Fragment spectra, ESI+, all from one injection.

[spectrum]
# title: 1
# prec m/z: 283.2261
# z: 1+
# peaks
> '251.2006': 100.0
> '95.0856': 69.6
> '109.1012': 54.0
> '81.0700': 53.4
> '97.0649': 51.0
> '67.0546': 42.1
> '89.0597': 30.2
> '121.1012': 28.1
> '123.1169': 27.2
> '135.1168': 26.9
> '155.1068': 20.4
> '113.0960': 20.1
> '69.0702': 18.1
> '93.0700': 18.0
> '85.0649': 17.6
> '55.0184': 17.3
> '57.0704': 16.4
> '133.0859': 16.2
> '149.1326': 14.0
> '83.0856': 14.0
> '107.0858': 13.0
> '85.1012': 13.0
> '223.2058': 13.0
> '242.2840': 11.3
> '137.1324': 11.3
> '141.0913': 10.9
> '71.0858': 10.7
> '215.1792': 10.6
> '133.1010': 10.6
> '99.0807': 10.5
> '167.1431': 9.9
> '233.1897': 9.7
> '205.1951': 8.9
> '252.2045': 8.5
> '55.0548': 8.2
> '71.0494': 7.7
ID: Tentatively the lipid FA 16:2;O methyl ester (C17H30O3, [M+H]+). (p = 0.50). Eluted at 4.9 min.
Fragment ions: 251.2006 = C16H27O2+ (loss of CH4O); 233.1897 = C16H25O+ (loss of CH6O2); 223.2058 = C15H27O+ (loss of C2H4O2); 215.1792 = C16H23+ (loss of CH8O3); 205.1951 = C15H25+ (loss of C2H6O3); 167.1431 = C11H19O+ (loss of C6H12O2); 155.1068 = C9H15O2+ (loss of C8H16O); 149.1326 = C11H17+ (loss of C6H14O3); 141.0913 = C8H13O2+ (loss of C9H18O); 137.1324 = C10H17+ (loss of C7H14O3); 135.1168 = C10H15+ (loss of C7H16O3); 133.1010 = C10H13+ (loss of C7H18O3); 123.1169 = C9H15+ (loss of C8H16O3); 121.1012 = C9H13+ (loss of C8H18O3); 113.0960 = C7H13O+ (loss of C10H18O2); 109.1012 = C8H13+ (loss of C9H18O3); 107.0858 = C8H11+ (loss of C9H20O3); 99.0807 = C6H11O+ (loss of C11H20O2); 97.0649 = C6H9O+ (loss of C11H22O2); 95.0856 = C7H11+ (loss of C10H20O3); 93.0700 = C7H9+ (loss of C10H22O3); 85.1012 = C6H13+ (loss of C11H18O3); 85.0649 = C5H9O+ (loss of C12H22O2); 83.0856 = C6H11+; 81.0700 = C6H9+; 71.0858 = C5H11+; 71.0494 = C4H7O+; 69.0702 = C5H9+; 67.0546 = C5H7+; 57.0704 = C4H9+; 55.0548 = C4H7+; 55.0184 = C3H3O+

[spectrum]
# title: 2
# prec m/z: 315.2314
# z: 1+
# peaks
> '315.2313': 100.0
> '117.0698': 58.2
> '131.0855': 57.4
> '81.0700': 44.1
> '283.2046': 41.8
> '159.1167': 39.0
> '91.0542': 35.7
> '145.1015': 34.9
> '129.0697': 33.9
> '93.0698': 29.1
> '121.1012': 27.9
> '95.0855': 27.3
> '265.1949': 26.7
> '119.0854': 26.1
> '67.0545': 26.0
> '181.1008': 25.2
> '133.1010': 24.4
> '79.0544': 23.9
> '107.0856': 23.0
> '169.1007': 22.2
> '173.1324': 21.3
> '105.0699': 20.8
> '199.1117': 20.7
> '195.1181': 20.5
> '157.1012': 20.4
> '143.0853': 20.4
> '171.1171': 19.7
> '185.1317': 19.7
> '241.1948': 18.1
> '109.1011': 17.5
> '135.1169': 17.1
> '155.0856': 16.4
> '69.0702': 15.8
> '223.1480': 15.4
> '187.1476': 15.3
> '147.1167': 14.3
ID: Tentatively the lipid FA 20:5;O methyl ester (C21H32O3, [M+H-H2O]+). (p = 0.84). Eluted at 4.8 min.
Fragment ions: 315.2313 = C21H31O2+ (precursor); 283.2046 = C20H27O+ (loss of CH4O); 265.1949 = C20H25+ (loss of CH6O2); 241.1948 = C18H25+ (loss of C3H6O2); 199.1117 = C14H15O+ (loss of C7H16O); 187.1476 = C14H19+ (loss of C7H12O2); 185.1317 = C14H17+ (loss of C7H14O2); 173.1324 = C13H17+ (loss of C8H14O2); 171.1171 = C13H15+ (loss of C8H16O2); 169.1007 = C13H13+ (loss of C8H18O2); 159.1167 = C12H15+ (loss of C9H16O2); 157.1012 = C12H13+ (loss of C9H18O2); 155.0856 = C12H11+ (loss of C9H20O2); 147.1167 = C11H15+ (loss of C10H16O2); 145.1015 = C11H13+ (loss of C10H18O2); 143.0853 = C11H11+ (loss of C10H20O2); 135.1169 = C10H15+ (loss of C11H16O2); 133.1010 = C10H13+ (loss of C11H18O2); 131.0855 = C10H11+ (loss of C11H20O2); 129.0697 = C10H9+ (loss of C11H22O2); 121.1012 = C9H13+ (loss of C12H18O2); 119.0854 = C9H11+ (loss of C12H20O2); 117.0698 = C9H9+ (loss of C12H22O2); 109.1011 = C8H13+; 107.0856 = C8H11+; 105.0699 = C8H9+; 95.0855 = C7H11+; 93.0698 = C7H9+; 91.0542 = C7H7+; 81.0700 = C6H9+; 79.0544 = C6H7+; 69.0702 = C5H9+; 67.0545 = C5H7+

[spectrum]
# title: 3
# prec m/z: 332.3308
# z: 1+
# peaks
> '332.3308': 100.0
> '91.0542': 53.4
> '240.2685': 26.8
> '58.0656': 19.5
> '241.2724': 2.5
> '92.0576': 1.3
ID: Likely Benzyl-dimethyl-tetradecylammonium, CCCCCCCCCCCCCC[N+](C)(C)Cc1ccccc1 or a close isomer (C23H42N, [M]+). Class: Benzene and substituted derivatives. (p = 0.86). Eluted at 4.7 min.
Chance of each structure for C23H42N [M]+: Benzyl-dimethyl-tetradecylammonium, CCCCCCCCCCCCCC[N+](C)(C)Cc1ccccc1 (0.86); not listed (0.14)
Fragment ions: 332.3308 = C23H42N+ (precursor); 240.2685 = C16H34N+ (loss of C7H8); 91.0542 = C7H7+; 58.0656 = C3H8N+

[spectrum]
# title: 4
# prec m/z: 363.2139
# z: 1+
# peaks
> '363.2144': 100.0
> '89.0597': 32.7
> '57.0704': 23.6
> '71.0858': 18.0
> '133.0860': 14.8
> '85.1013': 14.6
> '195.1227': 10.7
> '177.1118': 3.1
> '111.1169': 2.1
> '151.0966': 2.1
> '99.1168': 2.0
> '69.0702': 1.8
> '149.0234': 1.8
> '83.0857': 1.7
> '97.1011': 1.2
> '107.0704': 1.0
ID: Ion formula probably C21H31O5+. This scan alone may not settle the call. (p = 0.56). Eluted at 4.7 min.
Fragment ions: 363.2144 = C21H31O5+ (precursor); 195.1227 = C8H19O5+ (loss of C13H12); 151.0966 = C6H15O4+; 149.0234 = C8H5O3+; 111.1169 = C8H15+; 99.1168 = C7H15+; 85.1013 = C6H13+; 83.0857 = C6H11+; 71.0858 = C5H11+; 69.0702 = C5H9+; 57.0704 = C4H9+

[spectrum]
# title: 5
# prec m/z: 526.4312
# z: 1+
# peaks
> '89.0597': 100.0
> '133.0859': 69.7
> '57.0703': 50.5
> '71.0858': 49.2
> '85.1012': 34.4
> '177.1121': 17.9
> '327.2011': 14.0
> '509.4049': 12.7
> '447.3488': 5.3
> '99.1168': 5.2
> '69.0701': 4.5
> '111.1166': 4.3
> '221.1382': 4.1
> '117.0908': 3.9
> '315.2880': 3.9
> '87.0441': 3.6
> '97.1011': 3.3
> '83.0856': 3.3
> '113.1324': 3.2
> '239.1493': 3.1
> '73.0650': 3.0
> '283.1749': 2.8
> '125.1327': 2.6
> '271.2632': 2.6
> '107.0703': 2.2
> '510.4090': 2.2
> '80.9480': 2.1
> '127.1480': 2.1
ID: [M+NH4]+ of C27H56O8; a weak lead is CCCCCCCCCCCCCOCCOCCOCCOCCOCCOCCOCCO or something close to it. (p = 0.69). Eluted at 4.8 min.
Chance of each structure for C27H56O8 [M+NH4]+: CCCCCCCCCCCCCOCCOCCOCCOCCOCCOCCOCCO (0.69); CC(C)CCCCCCCCCCOCCOCCOCCOCCOCCOCCOCCO (0.04); not listed (0.27)
Fragment ions: 509.4049 = C27H57O8+ (loss of NH3); 327.2011 = C14H31O8+ (loss of C13H29N); 111.1166 = C8H15+; 99.1168 = C7H15+; 85.1012 = C6H13+; 71.0858 = C5H11+; 69.0701 = C5H9+; 57.0703 = C4H9+

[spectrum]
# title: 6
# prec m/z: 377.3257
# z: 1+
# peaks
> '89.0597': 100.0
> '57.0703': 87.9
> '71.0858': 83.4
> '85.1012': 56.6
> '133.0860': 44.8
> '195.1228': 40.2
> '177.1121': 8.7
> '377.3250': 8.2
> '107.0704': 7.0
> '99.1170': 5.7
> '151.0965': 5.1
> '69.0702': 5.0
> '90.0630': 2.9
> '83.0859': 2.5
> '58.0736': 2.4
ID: [M+H]+ of C21H44O5; a weak lead is 2-[2-[2-(2-tridecoxyethoxy)ethoxy]ethoxy]ethanol, CCCCCCCCCCCCCOCCOCCOCCOCCO or something close to it. Class: Organooxygen compounds. (p = 0.58). Eluted at 4.9 min.
Chance of each structure for C21H44O5 [M+H]+: 2-[2-[2-(2-tridecoxyethoxy)ethoxy]ethoxy]ethanol, CCCCCCCCCCCCCOCCOCCOCCOCCO (0.58); not listed (0.42)
Fragment ions: 377.3250 = C21H45O5+ (precursor); 195.1228 = C8H19O5+ (loss of C13H26); 151.0965 = C6H15O4+; 107.0704 = C4H11O3+; 99.1170 = C7H15+; 85.1012 = C6H13+; 71.0858 = C5H11+; 69.0702 = C5H9+; 57.0703 = C4H9+

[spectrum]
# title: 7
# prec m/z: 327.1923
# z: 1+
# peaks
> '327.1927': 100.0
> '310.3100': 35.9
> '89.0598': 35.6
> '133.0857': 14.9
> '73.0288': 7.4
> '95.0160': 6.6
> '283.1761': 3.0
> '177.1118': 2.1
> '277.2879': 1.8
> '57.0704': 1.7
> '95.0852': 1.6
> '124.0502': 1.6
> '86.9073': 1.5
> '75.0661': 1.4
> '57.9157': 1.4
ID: Ion formula probably C19H28NaO3+. This scan alone may not settle the call. (p = 0.83). Eluted at 4.7 min.
Fragment ions: 327.1927 = C19H28NaO3+ (precursor); 95.0852 = C7H11+; 73.0288 = C3H5O2+; 57.0704 = C4H9+

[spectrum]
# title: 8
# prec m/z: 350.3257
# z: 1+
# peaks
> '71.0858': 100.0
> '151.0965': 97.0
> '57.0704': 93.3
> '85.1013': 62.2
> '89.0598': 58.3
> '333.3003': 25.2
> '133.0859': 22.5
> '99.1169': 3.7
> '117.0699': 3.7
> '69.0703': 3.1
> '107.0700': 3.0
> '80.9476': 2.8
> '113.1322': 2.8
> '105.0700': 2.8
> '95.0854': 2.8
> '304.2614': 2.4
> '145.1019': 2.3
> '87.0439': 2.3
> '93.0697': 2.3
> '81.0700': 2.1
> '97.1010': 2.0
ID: [M+NH4]+ of C19H40O4; a weak lead is 2-[2-(2-tridecoxyethoxy)ethoxy]ethanol, CCCCCCCCCCCCCOCCOCCOCCO or something close to it. Class: Organooxygen compounds. (p = 0.58). Eluted at 4.8 min.
Chance of each structure for C19H40O4 [M+NH4]+: 2-[2-(2-tridecoxyethoxy)ethoxy]ethanol, CCCCCCCCCCCCCOCCOCCOCCO (0.58); 2-[2-[2-(11-methyldodecoxy)ethoxy]ethoxy]ethanol, CC(C)CCCCCCCCCCOCCOCCOCCO (0.07); not listed (0.35)
Fragment ions: 333.3003 = C19H41O4+ (loss of NH3); 151.0965 = C6H15O4+ (loss of C13H29N); 85.1013 = C6H13+; 71.0858 = C5H11+; 57.0704 = C4H9+

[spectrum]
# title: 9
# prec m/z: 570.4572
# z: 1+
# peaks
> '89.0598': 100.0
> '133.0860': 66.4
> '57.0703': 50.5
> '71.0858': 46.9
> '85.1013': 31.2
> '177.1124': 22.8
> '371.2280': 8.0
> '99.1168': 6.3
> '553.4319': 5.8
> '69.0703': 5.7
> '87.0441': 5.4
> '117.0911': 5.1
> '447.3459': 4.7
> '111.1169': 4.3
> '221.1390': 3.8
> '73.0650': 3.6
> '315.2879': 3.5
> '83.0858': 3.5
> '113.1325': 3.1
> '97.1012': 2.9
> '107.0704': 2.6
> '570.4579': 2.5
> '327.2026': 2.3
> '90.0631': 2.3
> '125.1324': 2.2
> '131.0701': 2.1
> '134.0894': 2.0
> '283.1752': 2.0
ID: [M+NH4]+ of C29H60O9; a weak lead is CCCCCCCCCCCCCOCCOCCOCCOCCOCCOCCOCCOCCO or something close to it. Class: Organooxygen compounds. (p = 0.52). Eluted at 4.8 min.
Chance of each structure for C29H60O9 [M+NH4]+: CCCCCCCCCCCCCOCCOCCOCCOCCOCCOCCOCCOCCO (0.41); CC(C)CCCCCCCCCCOCCOCCOCCOCCOCCOCCOCCOCCO (0.10); not listed (0.49)
Fragment ions: 570.4579 = C29H64NO9+ (precursor); 553.4319 = C29H61O9+ (loss of NH3); 371.2280 = C16H35O9+ (loss of C13H29N); 177.1124 = C8H17O4+; 133.0860 = C6H13O3+; 117.0911 = C6H13O2+; 111.1169 = C8H15+; 99.1168 = C7H15+; 89.0598 = C4H9O2+; 87.0441 = C4H7O2+; 85.1013 = C6H13+; 71.0858 = C5H11+; 69.0703 = C5H9+; 57.0703 = C4H9+

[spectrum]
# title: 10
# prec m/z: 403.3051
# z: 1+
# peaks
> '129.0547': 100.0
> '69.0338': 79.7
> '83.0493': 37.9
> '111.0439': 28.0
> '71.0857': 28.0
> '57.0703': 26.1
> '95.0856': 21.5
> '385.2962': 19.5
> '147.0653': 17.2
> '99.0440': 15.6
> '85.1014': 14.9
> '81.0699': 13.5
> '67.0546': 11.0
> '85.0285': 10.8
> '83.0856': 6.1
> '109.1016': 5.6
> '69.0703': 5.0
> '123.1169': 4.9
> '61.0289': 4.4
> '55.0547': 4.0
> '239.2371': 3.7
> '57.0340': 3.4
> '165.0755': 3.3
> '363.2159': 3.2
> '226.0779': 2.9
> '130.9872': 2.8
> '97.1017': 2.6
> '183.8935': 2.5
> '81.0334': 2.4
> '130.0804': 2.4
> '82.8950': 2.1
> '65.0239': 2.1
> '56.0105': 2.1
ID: [M+H]+ of C22H42O6; a weak lead is Span 40, CCCCCCCCCCCCCCCC(=O)OCC(O)C1OCC(O)C1O or something close to it. Class: Fatty Acyls. (p = 0.66). Eluted at 4.7 min.
Chance of each structure: Span 40, CCCCCCCCCCCCCCCC(=O)OCC(O)C1OCC(O)C1O as [M+H]+ (0.66); CCCCCCCCCCCCCCCC(=O)OC(C(O)CO)C(O)C(O)CO as [M+H-H2O]+ (0.07); CCCCCCCCCCCCCCCC(=O)OC(CO)C(O)C(O)C(O)CO as [M+H-H2O]+ (0.06); 2,3,4,5,6-pentahydroxyhexyl hexadecanoate, CCCCCCCCCCCCCCCC(=O)OCC(O)C(O)C(O)C(O)CO as [M+H-H2O]+ (0.05); CCCCCCCCCCCCCCCC(=O)OC(CO)C1OCC(O)C1O as [M+H]+ (0.04); not listed (0.12)
Fragment ions: 385.2962 = C22H41O5+ (loss of H2O); 147.0653 = C6H11O4+; 129.0547 = C6H9O3+; 123.1169 = C9H15+; 111.0439 = C6H7O2+; 109.1016 = C8H13+; 99.0440 = C5H7O2+; 95.0856 = C7H11+; 85.1014 = C6H13+; 85.0285 = C4H5O2+; 83.0856 = C6H11+; 83.0493 = C5H7O+; 81.0699 = C6H9+; 71.0857 = C5H11+; 69.0703 = C5H9+; 69.0338 = C4H5O+; 67.0546 = C5H7+; 61.0289 = C2H5O2+; 57.0703 = C4H9+; 55.0547 = C4H7+

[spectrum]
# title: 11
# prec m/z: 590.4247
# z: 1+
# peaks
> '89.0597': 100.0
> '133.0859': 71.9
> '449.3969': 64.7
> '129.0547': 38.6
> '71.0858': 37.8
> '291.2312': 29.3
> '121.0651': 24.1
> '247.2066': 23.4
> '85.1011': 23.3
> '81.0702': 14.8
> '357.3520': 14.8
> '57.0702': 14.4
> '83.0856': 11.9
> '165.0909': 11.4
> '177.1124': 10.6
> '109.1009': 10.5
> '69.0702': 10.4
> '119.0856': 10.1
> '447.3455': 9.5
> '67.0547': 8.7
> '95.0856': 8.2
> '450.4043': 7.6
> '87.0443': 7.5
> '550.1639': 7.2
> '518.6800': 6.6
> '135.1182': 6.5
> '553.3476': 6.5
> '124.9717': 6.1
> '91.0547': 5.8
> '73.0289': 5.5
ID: Likely CCCCCCCCCc1ccc(OCCOCCOCCOCCOCCOCCOCCOCCO)cc1 (C31H56O9, [M+NH4]+). (p = 0.71). Eluted at 4.8 min.
Chance of each structure for C31H56O9 [M+NH4]+: CCCCCCCCCc1ccc(OCCOCCOCCOCCOCCOCCOCCOCCO)cc1 (0.71); not listed (0.29)
Fragment ions: 449.3969 = C29H53O3+ (loss of C2H7NO6); 447.3455 = C28H47O4+ (loss of C3H13NO5); 291.2312 = C19H31O2+ (piece *CCOCCOc1ccc(CCCCCCCCC)cc1); 247.2066 = C17H27O+ (piece *CCOc1ccc(CCCCCCCCC)cc1); 165.0909 = C10H13O2+; 129.0547 = C6H9O3+; 124.9717 = CHO7+; 121.0651 = C8H9O+; 119.0856 = C9H11+; 109.1009 = C8H13+; 95.0856 = C7H11+; 91.0547 = C7H7+ benzyl/tropylium; 87.0443 = C4H7O2+; 85.1011 = C6H13+ (piece *CCCCCC); 83.0856 = C6H11+; 81.0702 = C6H9+; 73.0289 = C3H5O2+; 71.0858 = C5H11+ (piece *CCCCC); 69.0702 = C5H9+; 67.0547 = C5H7+; 57.0702 = C4H9+ (piece *CCCC)

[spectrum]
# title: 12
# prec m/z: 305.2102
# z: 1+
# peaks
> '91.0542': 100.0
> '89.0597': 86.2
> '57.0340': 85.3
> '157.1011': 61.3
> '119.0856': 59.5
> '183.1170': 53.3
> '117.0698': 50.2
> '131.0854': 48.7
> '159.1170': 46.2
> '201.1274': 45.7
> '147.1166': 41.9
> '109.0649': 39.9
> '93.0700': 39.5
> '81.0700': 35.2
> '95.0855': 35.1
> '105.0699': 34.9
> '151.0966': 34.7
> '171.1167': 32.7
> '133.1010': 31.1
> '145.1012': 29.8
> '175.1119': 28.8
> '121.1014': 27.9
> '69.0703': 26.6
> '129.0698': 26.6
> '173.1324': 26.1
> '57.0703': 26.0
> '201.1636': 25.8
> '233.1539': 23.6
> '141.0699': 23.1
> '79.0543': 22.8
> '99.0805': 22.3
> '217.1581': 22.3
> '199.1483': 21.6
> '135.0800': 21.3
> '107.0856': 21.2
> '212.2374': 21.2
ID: Tentatively the lipid FA 18:5;O methyl ester (C19H28O3, [M+H]+). (p = 0.51). Eluted at 4.7 min.
Fragment ions: 233.1539 = C15H21O2+ (loss of C4H8O); 217.1581 = C15H21O+ (loss of C4H8O2); 201.1636 = C15H21+ (loss of C4H8O3); 201.1274 = C14H17O+ (loss of C5H12O2); 199.1483 = C15H19+ (loss of C4H10O3); 175.1119 = C12H15O+ (loss of C7H14O2); 173.1324 = C13H17+ (loss of C6H12O3); 171.1167 = C13H15+ (loss of C6H14O3); 159.1170 = C12H15+ (loss of C7H14O3); 157.1011 = C12H13+ (loss of C7H16O3); 147.1166 = C11H15+ (loss of C8H14O3); 145.1012 = C11H13+ (loss of C8H16O3); 141.0699 = C11H9+ (loss of C8H20O3); 135.0800 = C9H11O+ (loss of C10H18O2); 133.1010 = C10H13+ (loss of C9H16O3); 131.0854 = C10H11+ (loss of C9H18O3); 129.0698 = C10H9+ (loss of C9H20O3); 121.1014 = C9H13+ (loss of C10H16O3); 119.0856 = C9H11+ (loss of C10H18O3); 117.0698 = C9H9+ (loss of C10H20O3); 109.0649 = C7H9O+ (loss of C12H20O2); 107.0856 = C8H11+ (loss of C11H18O3); 105.0699 = C8H9+; 99.0805 = C6H11O+; 95.0855 = C7H11+; 93.0700 = C7H9+; 91.0542 = C7H7+; 81.0700 = C6H9+; 79.0543 = C6H7+; 69.0703 = C5H9+; 57.0703 = C4H9+; 57.0340 = C3H5O+

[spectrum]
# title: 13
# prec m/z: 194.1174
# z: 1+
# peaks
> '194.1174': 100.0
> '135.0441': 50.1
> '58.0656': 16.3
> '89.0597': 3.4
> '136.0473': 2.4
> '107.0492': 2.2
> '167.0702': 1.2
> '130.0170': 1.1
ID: Ion C11H16NO2+, likely [M]+ of C11H16NO2; structure open. (p = 0.88). Eluted at 4.9 min.
Chance of each structure for C11H16NO2 [M]+: (4-carboxyphenyl)methyl-trimethylazanium, C[N+](C)(C)Cc1ccc(C(=O)O)cc1 (0.57); (3-carboxyphenyl)methyl-trimethylazanium, C[N+](C)(C)Cc1cccc(C(=O)O)c1 (0.06); not listed (0.37)
Fragment ions: 194.1174 = C11H16NO2+ (precursor); 135.0441 = C8H7O2+ (loss of C3H9N); 107.0492 = C7H7O+ (loss of C4H9NO); 58.0656 = C3H8N+ (loss of C8H8O2)

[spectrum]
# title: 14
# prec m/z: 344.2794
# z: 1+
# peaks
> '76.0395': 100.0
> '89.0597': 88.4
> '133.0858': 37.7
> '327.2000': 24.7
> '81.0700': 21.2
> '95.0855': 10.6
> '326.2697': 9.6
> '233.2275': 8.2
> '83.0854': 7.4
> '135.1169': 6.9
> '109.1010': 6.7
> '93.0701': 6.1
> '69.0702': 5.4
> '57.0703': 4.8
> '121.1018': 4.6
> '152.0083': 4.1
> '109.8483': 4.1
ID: The ion is C19H38NO4+. This scan alone may not settle the call. (p = 0.95). Eluted at 4.7 min.
Fragment ions: 326.2697 = C19H36NO3+ (loss of H2O); 233.2275 = C17H29+ (loss of C2H9NO4); 135.1169 = C10H15+; 121.1018 = C9H13+; 109.1010 = C8H13+; 95.0855 = C7H11+; 93.0701 = C7H9+; 83.0854 = C6H11+; 81.0700 = C6H9+; 69.0702 = C5H9+; 57.0703 = C4H9+

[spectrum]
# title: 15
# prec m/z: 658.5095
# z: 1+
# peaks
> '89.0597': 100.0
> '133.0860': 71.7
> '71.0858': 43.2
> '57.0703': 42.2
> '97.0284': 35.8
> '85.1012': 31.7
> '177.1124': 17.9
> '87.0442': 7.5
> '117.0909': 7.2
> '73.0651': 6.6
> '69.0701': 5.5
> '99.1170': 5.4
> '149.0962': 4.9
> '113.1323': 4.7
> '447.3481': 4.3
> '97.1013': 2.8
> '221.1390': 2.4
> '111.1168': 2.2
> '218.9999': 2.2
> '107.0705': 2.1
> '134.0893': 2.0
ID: [M+NH4]+ of C33H68O11; a weak lead is C13-Alcohol-10-ethoxylate, CCCCCCCCCCCCCOCCOCCOCCOCCOCCOCCOCCOCCOCCOCCO or something close to it. Class: Organooxygen compounds. (p = 0.52). Eluted at 4.8 min.
Chance of each structure for C33H68O11 [M+NH4]+: C13-Alcohol-10-ethoxylate, CCCCCCCCCCCCCOCCOCCOCCOCCOCCOCCOCCOCCOCCOCCO (0.38); CC(C)CCCCCCCCCCOCCOCCOCCOCCOCCOCCOCCOCCOCCOCCO (0.04); not listed (0.58)
Fragment ions: 177.1124 = C8H17O4+; 149.0962 = C10H13O+; 133.0860 = C6H13O3+; 117.0909 = C6H13O2+; 113.1323 = C8H17+; 99.1170 = C7H15+; 97.0284 = C5H5O2+; 89.0597 = C4H9O2+; 87.0442 = C4H7O2+; 85.1012 = C6H13+; 73.0651 = C4H9O+; 71.0858 = C5H11+; 69.0701 = C5H9+; 57.0703 = C4H9+

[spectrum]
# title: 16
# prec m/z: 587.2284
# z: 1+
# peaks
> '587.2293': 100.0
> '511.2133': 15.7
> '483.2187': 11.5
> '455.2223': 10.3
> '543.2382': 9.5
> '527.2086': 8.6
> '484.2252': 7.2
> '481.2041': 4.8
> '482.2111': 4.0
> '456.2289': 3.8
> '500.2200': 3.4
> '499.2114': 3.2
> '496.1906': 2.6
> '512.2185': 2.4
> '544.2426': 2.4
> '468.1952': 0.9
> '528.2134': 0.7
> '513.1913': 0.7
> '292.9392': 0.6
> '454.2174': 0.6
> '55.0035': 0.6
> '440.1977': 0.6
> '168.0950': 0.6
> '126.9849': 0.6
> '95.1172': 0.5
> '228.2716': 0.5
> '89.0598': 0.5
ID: Ion C35H31N4O5+, likely [M+H]+ of C35H30N4O5; structure open. Class: Tetrapyrroles and derivatives. (p = 0.74). Eluted at 4.9 min.
Chance of each structure for C35H30N4O5 [M+H]+: C=CC1=C(C)c2cc3[nH]c(c(C=CC(=O)O)c3C)c3c4nc(cc5[nH]c(cc1n2)c(C)c5C=C)C(C)=C4C(=O)C3C(=O)OC (0.44); not listed (0.56)
Fragment ions: 587.2293 = C35H31N4O5+ (precursor); 543.2382 = C34H31N4O3+ (loss of CO2); 527.2086 = C33H27N4O3+ (loss of C2H4O2); 513.1913 = C32H25N4O3+ (loss of C3H6O2); 511.2133 = C33H27N4O2+ (loss of C2H4O3); 499.2114 = C32H27N4O2+ (loss of C3H4O3); 496.1906 = C34H26NO3+ (loss of CH5N3O2); 482.2111 = C34H28NO2+ (loss of CH3N3O3); 481.2041 = C32H25N4O+ (loss of C3H6O4); 468.1952 = C33H26NO2+ (loss of C2H5N3O3); 456.2289 = C31H28N4+•

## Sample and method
Source given for the study: environmental samples
Acquired on: Q Exactive
Preparation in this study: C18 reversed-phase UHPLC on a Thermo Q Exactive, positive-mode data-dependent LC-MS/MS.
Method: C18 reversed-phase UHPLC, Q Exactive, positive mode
Study: EMP 500 Metabolomics
Repository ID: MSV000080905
